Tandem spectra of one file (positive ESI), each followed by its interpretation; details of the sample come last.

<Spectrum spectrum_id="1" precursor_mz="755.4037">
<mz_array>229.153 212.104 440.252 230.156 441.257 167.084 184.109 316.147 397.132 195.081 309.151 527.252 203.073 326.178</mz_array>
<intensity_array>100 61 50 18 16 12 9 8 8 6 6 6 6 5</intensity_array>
<label>"" "" "" "" "" "C13H11+" "C8H14N3O2+" "" "" "C14H11O+" "" "" "" ""</label>
</Spectrum>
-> Likely formula C33H54N8O12 ([M+H]+, ion C33H55N8O12+). Elutes at 2.6 min.

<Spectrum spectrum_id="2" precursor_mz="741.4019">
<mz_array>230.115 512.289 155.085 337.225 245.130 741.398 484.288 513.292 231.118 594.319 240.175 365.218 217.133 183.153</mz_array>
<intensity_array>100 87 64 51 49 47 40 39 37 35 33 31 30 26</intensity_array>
<label>"" "" "C12H11+" "" "" "C36H53N8O9+ (precursor)" "" "" "" "" "" "" "C13H17N2O+" ""</label>
</Spectrum>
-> [M+H]+ of C36H52N8O9; a weak lead is CCC(C)C(NC(=O)C1CCCN1C(=O)CNC(=O)C1CCCN1C(=O)C(N)Cc1ccccc1)C(=O)N1CCCC1C(=O)NC(CC(N)=O)C(=O)O or something close to it. Elutes at 2.6 min.
Candidates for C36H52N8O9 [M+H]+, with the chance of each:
  0.61 CCC(C)C(NC(=O)C1CCCN1C(=O)CNC(=O)C1CCCN1C(=O)C(N)Cc1ccccc1)C(=O)N1CCCC1C(=O)NC(CC(N)=O)C(=O)O
  0.03 CC(C)CC(NC(=O)C1CCCN1C(=O)CNC(=O)C1CCCN1C(=O)C(N)Cc1ccccc1)C(=O)N1CCCC1C(=O)NC(CC(N)=O)C(=O)O (in silico)
  0.36 none of these

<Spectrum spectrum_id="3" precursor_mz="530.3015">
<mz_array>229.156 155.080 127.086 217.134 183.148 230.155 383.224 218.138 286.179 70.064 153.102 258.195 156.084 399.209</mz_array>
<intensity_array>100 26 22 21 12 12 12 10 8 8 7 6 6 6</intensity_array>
<label>"" "" "C6H11N2O+" "C13H17N2O+" "C10H19N2O+" "C15H20NO+" "" "" "" "C4H8N+" "C8H13N2O+" "" "" "C26H27N2O2+ (loss of CH13N3O4)"</label>
</Spectrum>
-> [M+H]+ of C27H39N5O6; a weak lead is CCC(C)C(NC(=O)C1CCCN1C(=O)CNC(=O)C1CCCN1C(=O)C(N)Cc1ccccc1)C(=O)O or something close to it. Likely class: Polypeptides. Elutes at 2.6 min.
Candidates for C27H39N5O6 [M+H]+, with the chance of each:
  0.36 CCC(C)C(NC(=O)C1CCCN1C(=O)CNC(=O)C1CCCN1C(=O)C(N)Cc1ccccc1)C(=O)O
  0.08 CC(C)CC(NC(=O)C1CCCN1C(=O)CNC(=O)C1CCCN1C(=O)C(N)Cc1ccccc1)C(=O)O (in silico)
  0.04 CCC(C)C(NC(=O)C1CCCN1C(=O)C(Cc1ccccc1)NC(=O)C1CCCN1C(=O)CN)C(=O)O
  0.52 none of these

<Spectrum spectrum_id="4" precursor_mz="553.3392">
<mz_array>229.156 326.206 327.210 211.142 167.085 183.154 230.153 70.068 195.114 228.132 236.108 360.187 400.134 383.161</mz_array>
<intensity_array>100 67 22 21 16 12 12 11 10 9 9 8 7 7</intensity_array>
<label>"C11H21N2O3+" "" "" "" "C13H11+" "" "C15H20NO+" "" "C10H15N2O2+" "" "C16H14NO+" "" "" ""</label>
</Spectrum>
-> [M+H]+ of C26H44N6O7; a weak lead is CCC(C)C(NC(=O)C(N)CC(N)=O)C(=O)N1CCCC1C(=O)N1CCCC1C(=O)NC(CC(C)C)C(=O)O or something close to it. Likely class: Polypeptides. A better scan would help confirm this. Elutes at 2.6 min.
Candidates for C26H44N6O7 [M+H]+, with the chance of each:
  0.28 CCC(C)C(NC(=O)C(N)CC(N)=O)C(=O)N1CCCC1C(=O)N1CCCC1C(=O)NC(CC(C)C)C(=O)O
  0.08 CCC(C)C(NC(=O)C1CCCN1C(=O)C1CCCN1C(=O)C(NC(=O)C(N)CC(N)=O)C(C)CC)C(=O)O (in silico)
  0.64 none of these

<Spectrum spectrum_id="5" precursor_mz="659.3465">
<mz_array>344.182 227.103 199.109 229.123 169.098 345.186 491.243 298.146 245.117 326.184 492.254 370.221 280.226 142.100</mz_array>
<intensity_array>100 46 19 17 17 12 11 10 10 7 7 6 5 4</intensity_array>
<label>"" "" "C9H15N2O3+" "" "C8H13N2O2+" "" "" "C18H20NO3+" "" "" "" "" "" ""</label>
</Spectrum>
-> Likely formula C32H46N6O9 ([M+H]+, ion C32H47N6O9+). Likely class: Carboxylic acids and derivatives. A better scan would help confirm this. Elutes at 2.7 min.
Candidates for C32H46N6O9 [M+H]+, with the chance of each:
  0.20 CC(N)C(=O)N1CCCC1C(=O)NC(Cc1ccccc1)C(=O)N1CCCC1C(=O)NC(CCC(=O)O)C(=O)NC(C(=O)O)C(C)C (in silico)
  0.80 none of these

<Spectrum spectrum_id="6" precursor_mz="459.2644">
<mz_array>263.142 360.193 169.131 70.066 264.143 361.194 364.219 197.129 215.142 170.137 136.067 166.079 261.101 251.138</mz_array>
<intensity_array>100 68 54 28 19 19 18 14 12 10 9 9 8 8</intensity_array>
<label>"" "C19H26N3O4+ (loss of C5H9NO)" "" "C4H8N+" "" "" "C19H30N3O4+ (loss of C5H5NO)" "C10H17N2O2+" "C15H19O+" "" "" "" "C12H13N4O3+ (loss of C12H22O2)" ""</label>
</Spectrum>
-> Best ion formula, uncertain: C24H35N4O5+. A better scan would help confirm this. Elutes at 2.7 min.
Candidates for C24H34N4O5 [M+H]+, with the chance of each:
  0.07 CC(C)C(N)C(=O)N1CCCC1C(=O)N1CCCC1C(=O)NC(Cc1ccccc1)C(=O)O (in silico)
  0.03 CC(C)C(NC(=O)C1CCCN1)C(=O)N1CCCC1C(=O)NC(Cc1ccccc1)C(=O)O (in silico)
  0.90 none of these

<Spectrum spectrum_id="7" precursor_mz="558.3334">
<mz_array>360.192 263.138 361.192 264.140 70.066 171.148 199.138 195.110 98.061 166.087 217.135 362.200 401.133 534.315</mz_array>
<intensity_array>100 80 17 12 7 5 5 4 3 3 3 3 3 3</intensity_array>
<label>"" "C14H19N2O3+" "" "" "C4H8N+" "C9H19N2O+" "" "C5H15N4O4+" "" "" "" "" "" ""</label>
</Spectrum>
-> [M+H]+ of C29H43N5O6; probably CC(C)C(N)C(=O)NC(C(=O)N1CCCC1C(=O)N1CCCC1C(=O)NC(Cc1ccccc1)C(=O)O)C(C)C or a near isomer. Likely class: Polypeptides. Elutes at 2.7 min.
Candidates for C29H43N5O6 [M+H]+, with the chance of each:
  0.77 CC(C)C(N)C(=O)NC(C(=O)N1CCCC1C(=O)N1CCCC1C(=O)NC(Cc1ccccc1)C(=O)O)C(C)C
  0.23 none of these

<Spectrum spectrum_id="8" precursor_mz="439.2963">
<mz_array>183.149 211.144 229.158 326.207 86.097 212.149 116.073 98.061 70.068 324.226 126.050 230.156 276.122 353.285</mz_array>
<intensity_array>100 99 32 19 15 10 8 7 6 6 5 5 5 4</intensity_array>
<label>"C10H19N2O+" "C11H19N2O2+" "C16H21O+" "C16H28N3O4+ (loss of C6H11NO)" "C5H12N+" "" "" "C5H8NO+" "" "C17H30N3O3+ (loss of C5H9NO2)" "" "C15H20NO+" "" ""</label>
</Spectrum>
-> Likely formula C22H38N4O5 ([M+H]+, ion C22H39N4O5+). A better scan would help confirm this. Elutes at 2.7 min.
Candidates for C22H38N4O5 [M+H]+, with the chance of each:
  0.06 CCC(C)C(N)C(=O)N1CCCC1C(=O)NC(CC(C)C)C(=O)N1CCCC1C(=O)O (in silico)
  0.05 CC(C)CC(N)C(=O)N1CCCC1C(=O)NC(CC(C)C)C(=O)N1CCCC1C(=O)O (in silico)
  0.03 CCC(C)C(NC(=O)C1CCCN1C(=O)C(N)CC(C)C)C(=O)N1CCCC1C(=O)O (in silico)
  0.86 none of these

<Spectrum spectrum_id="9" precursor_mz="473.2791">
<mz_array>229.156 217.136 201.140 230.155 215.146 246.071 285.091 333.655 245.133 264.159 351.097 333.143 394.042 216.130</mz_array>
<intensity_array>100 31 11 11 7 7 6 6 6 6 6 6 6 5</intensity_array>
<label>"" "C13H17N2O+" "C13H17N2+" "C15H20NO+" "C15H19O+" "" "" "" "C19H17+" "C15H22NO3+" "" "C17H21N2O5+ (loss of C8H16N2)" "" ""</label>
</Spectrum>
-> Likely formula C25H36N4O5 ([M+H]+, ion C25H37N4O5+). A better scan would help confirm this. Elutes at 2.8 min.
Candidates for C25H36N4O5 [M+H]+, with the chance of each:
  0.15 CCC(C)C(NC(=O)C1CCCN1C(=O)C(Cc1ccccc1)NC(=O)C1CCCN1)C(=O)O (in silico)
  0.03 CC(C)CC(NC(=O)C1CCCN1C(=O)C(Cc1ccccc1)NC(=O)C1CCCN1)C(=O)O (in silico)
  0.82 none of these

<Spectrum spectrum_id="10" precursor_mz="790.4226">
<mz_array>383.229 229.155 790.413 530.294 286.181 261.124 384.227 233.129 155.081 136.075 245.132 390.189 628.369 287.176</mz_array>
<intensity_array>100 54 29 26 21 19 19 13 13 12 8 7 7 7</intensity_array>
<label>"" "C11H21N2O3+" "C41H56N7O9+ (precursor)" "" "" "" "" "C13H17N2O2+" "C7H11N2O2+" "C8H10NO+" "C19H17+" "" "" "C17H23N2O2+"</label>
</Spectrum>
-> Likely formula C41H55N7O9 ([M+H]+, ion C41H56N7O9+). A better scan would help confirm this. Elutes at 3.0 min.
Candidates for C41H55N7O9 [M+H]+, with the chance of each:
  0.49 CCC(C)C(NC(=O)C1CCCN1C(=O)CNC(=O)C1CCCN1C(=O)C(Cc1ccccc1)NC(=O)C1CCCN1C(=O)C(N)Cc1ccc(O)cc1)C(=O)O
  0.51 none of these

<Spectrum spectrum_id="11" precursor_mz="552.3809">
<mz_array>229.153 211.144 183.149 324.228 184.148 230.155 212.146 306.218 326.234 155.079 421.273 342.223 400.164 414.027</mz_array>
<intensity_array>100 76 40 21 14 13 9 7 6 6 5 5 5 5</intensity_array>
<label>"C11H21N2O3+" "C11H19N2O2+" "C10H19N2O+" "C17H30N3O3+" "" "" "" "C17H28N3O2+" "" "" "" "C18H32NO5+" "" ""</label>
</Spectrum>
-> Likely formula C28H49N5O6 ([M+H]+, ion C28H50N5O6+). Elutes at 3.0 min.
Candidates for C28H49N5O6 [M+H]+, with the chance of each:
  0.15 CC(C)CC(N)C(=O)N1CCCC1C(=O)NC(CC(C)C)C(=O)N1CCCC1C(=O)NC(CC(C)C)C(=O)O
  0.03 CCC(C)C(N)C(=O)N1CCCC1C(=O)NC(C(=O)N1CCCC1C(=O)NC(C(=O)O)C(C)CC)C(C)CC (in silico)
  0.82 none of these

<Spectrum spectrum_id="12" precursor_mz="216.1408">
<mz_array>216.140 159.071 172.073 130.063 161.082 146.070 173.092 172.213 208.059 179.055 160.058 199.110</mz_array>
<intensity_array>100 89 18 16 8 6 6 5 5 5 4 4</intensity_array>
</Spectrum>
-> Best ion formula, uncertain: C14H18NO+. A better scan would help confirm this. Much of the strong signal is not assigned to this ion. Elutes at 3.3 min.

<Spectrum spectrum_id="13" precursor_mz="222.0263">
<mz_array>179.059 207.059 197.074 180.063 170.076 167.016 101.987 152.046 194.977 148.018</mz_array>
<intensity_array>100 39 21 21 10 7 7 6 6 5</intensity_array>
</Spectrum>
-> Probably not a sample metabolite as such: calcium adduct ion, CaC9H12NOS+. A better scan would help confirm this. Elutes at 3.4 min.

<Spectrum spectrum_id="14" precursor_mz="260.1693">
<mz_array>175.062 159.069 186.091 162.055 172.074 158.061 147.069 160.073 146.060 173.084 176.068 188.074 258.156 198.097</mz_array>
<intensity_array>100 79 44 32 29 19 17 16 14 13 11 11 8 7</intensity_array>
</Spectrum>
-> Probably not a sample metabolite as such: calcium adduct ion, CaC15H26N+. Elutes at 3.8 min.

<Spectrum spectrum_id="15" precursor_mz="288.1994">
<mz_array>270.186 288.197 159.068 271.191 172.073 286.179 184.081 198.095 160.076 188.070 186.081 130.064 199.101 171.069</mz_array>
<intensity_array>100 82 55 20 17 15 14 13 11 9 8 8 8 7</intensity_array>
<label>"C18H24NO+ (loss of H2O)" "C18H26NO2+ (precursor)" "" "" "" "" "" "" "C10H10NO+ (loss of C8H16O)" "C11H10NO2+ (loss of C7H16)" "" "C9H8N+ (loss of C9H18O2)" "" ""</label>
</Spectrum>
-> Best ion formula, uncertain: C18H26NO2+. A better scan would help confirm this. Elutes at 3.8 min.

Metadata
Species: Pseudomonas aeruginosa
Instrument: microTOF LC
Genotype: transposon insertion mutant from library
Extract: ethyl acetate/methanol
Strain: PA14
Data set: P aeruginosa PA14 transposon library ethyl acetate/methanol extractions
